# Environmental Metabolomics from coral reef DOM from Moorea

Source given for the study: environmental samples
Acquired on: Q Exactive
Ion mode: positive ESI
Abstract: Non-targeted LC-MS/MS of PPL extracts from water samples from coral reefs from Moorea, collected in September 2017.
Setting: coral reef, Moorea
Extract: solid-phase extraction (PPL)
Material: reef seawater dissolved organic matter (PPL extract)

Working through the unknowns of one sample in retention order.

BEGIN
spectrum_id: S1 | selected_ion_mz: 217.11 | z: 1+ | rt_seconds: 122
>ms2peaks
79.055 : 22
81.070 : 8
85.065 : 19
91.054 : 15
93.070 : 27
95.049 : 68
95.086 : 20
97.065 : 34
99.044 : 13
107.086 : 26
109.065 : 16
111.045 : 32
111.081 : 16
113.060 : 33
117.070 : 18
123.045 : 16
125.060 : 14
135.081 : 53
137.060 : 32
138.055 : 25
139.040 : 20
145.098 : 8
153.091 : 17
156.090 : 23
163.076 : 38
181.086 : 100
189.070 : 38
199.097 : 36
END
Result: Small ions: 138.055 C7H8NO2+, 111.081 C7H11O+, 109.065 C7H9O+, 107.086 C8H11+, 97.065 C6H9O+, 95.086 C7H11+, 95.049 C6H7O+, 93.070 C7H9+, 85.065 C5H9O+, 81.070 C6H9+, 79.055 C6H7+. Formula: undetermined. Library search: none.

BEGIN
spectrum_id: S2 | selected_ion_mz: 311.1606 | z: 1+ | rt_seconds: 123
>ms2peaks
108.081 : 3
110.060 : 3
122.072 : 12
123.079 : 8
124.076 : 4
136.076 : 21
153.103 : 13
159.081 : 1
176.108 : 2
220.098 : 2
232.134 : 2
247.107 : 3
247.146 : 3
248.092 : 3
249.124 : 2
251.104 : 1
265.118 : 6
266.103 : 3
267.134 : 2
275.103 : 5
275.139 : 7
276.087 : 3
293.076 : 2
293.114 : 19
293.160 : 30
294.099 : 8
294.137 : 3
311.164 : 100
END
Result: Likely metal adduct ion. (p = 0.55)

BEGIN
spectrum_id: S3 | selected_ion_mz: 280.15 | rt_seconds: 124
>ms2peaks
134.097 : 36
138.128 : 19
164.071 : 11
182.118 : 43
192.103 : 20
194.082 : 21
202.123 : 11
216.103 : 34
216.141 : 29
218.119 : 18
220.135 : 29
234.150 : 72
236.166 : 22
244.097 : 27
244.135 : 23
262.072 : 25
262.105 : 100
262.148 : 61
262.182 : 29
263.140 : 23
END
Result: Small ions: 138.128 C9H16N+, 134.097 C9H12N+. Formula: undetermined. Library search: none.

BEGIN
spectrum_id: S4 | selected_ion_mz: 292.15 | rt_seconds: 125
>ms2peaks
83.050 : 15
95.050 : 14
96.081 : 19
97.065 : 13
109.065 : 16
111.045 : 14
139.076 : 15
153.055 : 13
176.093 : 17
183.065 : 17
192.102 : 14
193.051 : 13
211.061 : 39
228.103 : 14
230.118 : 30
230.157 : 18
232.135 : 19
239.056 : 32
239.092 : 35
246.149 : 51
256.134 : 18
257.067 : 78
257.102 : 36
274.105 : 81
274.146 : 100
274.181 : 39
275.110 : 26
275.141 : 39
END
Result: Small ions: 111.045 C6H7O2+, 109.065 C7H9O+, 97.065 C6H9O+, 96.081 C6H10N+, 95.050 C6H7O+, 83.050 C5H7O+. Formula: undetermined. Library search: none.

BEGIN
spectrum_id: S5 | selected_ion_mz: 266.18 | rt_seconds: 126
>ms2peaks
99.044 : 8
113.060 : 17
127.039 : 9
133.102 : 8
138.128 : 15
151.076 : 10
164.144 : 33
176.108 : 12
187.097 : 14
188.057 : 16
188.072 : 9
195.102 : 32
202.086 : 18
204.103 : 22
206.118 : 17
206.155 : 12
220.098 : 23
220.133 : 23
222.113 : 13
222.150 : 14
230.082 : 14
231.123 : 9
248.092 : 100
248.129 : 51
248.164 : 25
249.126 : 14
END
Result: Formula: undetermined. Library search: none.

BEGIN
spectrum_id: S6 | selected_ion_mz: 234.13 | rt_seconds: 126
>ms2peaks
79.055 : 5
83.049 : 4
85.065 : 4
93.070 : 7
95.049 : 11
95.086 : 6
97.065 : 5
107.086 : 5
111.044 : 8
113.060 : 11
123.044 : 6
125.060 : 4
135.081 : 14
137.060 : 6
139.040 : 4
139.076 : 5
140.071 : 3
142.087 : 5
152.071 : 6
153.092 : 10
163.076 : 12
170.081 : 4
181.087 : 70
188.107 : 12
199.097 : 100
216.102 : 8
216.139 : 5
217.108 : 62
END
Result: Small ions: 107.086 C8H11+, 95.086 C7H11+, 93.070 C7H9+. Formula: undetermined. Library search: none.

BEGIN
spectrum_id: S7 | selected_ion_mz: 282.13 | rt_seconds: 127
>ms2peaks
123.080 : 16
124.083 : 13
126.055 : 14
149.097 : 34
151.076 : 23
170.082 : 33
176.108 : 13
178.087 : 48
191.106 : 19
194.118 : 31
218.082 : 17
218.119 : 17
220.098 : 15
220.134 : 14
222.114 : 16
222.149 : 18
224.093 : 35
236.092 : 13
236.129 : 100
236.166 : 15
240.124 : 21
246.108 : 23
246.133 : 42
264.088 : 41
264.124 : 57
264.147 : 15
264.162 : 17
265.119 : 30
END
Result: Small ions: 170.082 C8H12NO3+, 126.055 C6H8NO2+. Formula: undetermined. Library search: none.

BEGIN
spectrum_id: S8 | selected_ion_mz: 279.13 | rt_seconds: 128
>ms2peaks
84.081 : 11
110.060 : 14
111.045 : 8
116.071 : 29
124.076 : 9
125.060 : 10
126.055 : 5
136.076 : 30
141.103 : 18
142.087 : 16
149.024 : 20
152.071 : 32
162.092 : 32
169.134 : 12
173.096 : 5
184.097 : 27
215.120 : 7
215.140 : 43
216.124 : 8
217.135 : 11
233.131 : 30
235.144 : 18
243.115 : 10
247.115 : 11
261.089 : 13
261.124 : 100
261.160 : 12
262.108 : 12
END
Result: Small ions: 169.134 C9H17N2O+, 136.076 C8H10NO+, 126.055 C6H8NO2+, 125.060 C7H9O2+, 116.071 C5H10NO2+, 111.045 C6H7O2+, 110.060 C6H8NO+, 84.081 C5H10N+. Formula: undetermined. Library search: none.

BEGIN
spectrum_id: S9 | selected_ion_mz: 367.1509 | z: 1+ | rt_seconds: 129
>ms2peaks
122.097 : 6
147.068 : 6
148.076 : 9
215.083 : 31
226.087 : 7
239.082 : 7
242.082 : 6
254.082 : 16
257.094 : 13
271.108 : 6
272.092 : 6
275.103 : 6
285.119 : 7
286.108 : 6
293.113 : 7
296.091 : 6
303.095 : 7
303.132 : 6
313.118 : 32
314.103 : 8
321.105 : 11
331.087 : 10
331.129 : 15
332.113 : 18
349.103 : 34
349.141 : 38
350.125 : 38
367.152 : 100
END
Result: Small ions: 122.097 C8H12N+. Formula: undetermined. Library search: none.

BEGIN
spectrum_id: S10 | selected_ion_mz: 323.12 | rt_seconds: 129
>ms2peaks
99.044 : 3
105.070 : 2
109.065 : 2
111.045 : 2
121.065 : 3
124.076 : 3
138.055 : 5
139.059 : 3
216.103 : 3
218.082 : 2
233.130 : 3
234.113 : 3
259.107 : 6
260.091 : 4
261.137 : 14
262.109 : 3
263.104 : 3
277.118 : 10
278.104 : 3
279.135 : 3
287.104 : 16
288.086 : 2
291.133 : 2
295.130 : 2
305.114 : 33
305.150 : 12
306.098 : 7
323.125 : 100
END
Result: Small ions: 138.055 C7H8NO2+, 124.076 C7H10NO+, 121.065 C8H9O+, 111.045 C6H7O2+, 109.065 C7H9O+, 99.044 C5H7O2+. Formula: undetermined. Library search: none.

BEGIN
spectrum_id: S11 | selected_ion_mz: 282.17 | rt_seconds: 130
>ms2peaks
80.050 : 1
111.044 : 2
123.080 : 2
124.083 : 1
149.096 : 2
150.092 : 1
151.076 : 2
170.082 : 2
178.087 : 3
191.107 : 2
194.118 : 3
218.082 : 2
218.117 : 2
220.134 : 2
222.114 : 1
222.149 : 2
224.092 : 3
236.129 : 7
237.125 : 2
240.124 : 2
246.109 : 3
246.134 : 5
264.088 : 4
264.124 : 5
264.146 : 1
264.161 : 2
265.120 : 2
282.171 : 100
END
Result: Small ions: 170.082 C8H12NO3+, 151.076 C9H11O2+, 150.092 C9H12NO+, 149.096 C10H13O+, 111.044 C6H7O2+, 80.050 C5H6N+. Formula: undetermined. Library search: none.

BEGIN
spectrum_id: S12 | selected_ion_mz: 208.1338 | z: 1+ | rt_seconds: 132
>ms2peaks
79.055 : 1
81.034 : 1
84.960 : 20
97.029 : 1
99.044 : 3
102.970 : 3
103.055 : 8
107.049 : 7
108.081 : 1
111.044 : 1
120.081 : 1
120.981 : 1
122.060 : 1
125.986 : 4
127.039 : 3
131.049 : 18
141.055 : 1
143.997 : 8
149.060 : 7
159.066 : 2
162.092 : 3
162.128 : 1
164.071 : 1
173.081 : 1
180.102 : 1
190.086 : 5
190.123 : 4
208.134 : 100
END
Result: Small ions: 162.128 C11H16N+, 111.044 C6H7O2+, 107.049 C7H7O+, 103.055 C8H7+, 99.044 C5H7O2+, 97.029 C5H5O2+, 81.034 C5H5O+, 79.055 C6H7+. Formula: undetermined. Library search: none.

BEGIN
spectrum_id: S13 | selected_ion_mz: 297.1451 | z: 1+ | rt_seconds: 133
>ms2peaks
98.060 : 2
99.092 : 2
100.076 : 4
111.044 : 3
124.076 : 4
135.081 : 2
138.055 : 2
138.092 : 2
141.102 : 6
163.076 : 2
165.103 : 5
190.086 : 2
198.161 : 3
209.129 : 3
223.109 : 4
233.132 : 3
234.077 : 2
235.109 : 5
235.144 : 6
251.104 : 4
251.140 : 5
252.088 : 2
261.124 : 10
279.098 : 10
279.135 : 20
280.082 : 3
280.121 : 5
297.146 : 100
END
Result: Small ions: 165.103 C9H13N2O+, 141.102 C7H13N2O+, 138.092 C8H12NO+, 138.055 C7H8NO2+, 135.081 C9H11O+, 124.076 C7H10NO+, 111.044 C6H7O2+, 100.076 C5H10NO+, 99.092 C5H11N2+, 98.060 C5H8NO+. Formula: undetermined. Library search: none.

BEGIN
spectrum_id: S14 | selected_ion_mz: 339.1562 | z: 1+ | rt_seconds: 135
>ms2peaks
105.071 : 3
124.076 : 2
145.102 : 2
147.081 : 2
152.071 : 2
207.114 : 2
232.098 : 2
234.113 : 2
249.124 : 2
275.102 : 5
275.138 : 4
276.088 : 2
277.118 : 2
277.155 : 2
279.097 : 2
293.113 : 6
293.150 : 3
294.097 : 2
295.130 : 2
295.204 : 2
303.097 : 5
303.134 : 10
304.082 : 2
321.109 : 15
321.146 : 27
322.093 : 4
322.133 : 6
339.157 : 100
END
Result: Small ions: 152.071 C8H10NO2+, 145.102 C11H13+, 124.076 C7H10NO+, 105.071 C8H9+. Formula: undetermined. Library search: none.

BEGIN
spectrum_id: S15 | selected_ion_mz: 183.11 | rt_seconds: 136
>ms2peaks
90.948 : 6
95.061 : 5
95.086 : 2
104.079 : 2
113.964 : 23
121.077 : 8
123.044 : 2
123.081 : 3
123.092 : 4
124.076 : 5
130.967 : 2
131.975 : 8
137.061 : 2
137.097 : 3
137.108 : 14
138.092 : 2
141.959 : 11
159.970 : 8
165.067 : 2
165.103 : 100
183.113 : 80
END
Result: Formula: undetermined. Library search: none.

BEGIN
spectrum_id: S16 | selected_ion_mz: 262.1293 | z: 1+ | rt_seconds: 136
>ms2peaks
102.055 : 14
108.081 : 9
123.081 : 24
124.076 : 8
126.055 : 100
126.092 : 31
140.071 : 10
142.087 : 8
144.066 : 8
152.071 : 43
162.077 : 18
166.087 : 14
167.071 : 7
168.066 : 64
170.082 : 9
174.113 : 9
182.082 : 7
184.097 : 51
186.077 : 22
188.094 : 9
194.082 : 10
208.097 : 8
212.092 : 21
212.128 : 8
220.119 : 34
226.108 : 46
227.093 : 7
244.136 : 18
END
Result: Small ions: 174.113 C8H16NO3+, 170.082 C8H12NO3+, 162.077 C6H12NO4+, 144.066 C6H10NO3+, 142.087 C7H12NO2+, 140.071 C7H10NO2+, 126.092 C7H12NO+, 126.055 C6H8NO2+, 124.076 C7H10NO+, 123.081 C8H11O+, 108.081 C7H10N+, 102.055 C4H8NO2+. Formula: undetermined. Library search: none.

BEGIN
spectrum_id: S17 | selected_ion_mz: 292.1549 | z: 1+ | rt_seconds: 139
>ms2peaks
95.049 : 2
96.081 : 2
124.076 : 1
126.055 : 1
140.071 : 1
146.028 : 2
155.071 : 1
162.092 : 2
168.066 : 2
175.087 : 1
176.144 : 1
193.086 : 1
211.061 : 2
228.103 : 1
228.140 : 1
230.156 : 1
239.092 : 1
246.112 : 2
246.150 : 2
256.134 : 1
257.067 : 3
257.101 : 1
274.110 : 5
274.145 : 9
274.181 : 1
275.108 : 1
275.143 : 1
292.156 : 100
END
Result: Small ions: 168.066 C8H10NO3+, 155.071 C8H11O3+, 140.071 C7H10NO2+, 126.055 C6H8NO2+, 124.076 C7H10NO+, 96.081 C6H10N+, 95.049 C6H7O+. Formula: undetermined. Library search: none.

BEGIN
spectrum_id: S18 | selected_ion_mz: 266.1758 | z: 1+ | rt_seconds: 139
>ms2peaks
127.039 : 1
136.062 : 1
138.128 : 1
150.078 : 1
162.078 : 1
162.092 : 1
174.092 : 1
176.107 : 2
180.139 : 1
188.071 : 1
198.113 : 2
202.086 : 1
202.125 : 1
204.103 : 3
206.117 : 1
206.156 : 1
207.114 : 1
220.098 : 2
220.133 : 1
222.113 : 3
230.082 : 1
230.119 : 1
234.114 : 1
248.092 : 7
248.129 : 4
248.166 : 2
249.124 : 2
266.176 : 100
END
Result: Small ions: 138.128 C9H16N+, 127.039 C6H7O3+. Formula: undetermined. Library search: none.

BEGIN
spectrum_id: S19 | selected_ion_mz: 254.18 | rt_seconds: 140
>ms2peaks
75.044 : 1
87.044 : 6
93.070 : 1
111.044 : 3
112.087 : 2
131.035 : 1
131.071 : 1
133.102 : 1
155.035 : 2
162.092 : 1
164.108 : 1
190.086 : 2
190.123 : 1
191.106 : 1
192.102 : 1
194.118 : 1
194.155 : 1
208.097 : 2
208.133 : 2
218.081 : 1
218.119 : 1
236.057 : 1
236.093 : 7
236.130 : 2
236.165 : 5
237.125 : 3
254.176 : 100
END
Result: Formula: undetermined. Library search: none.
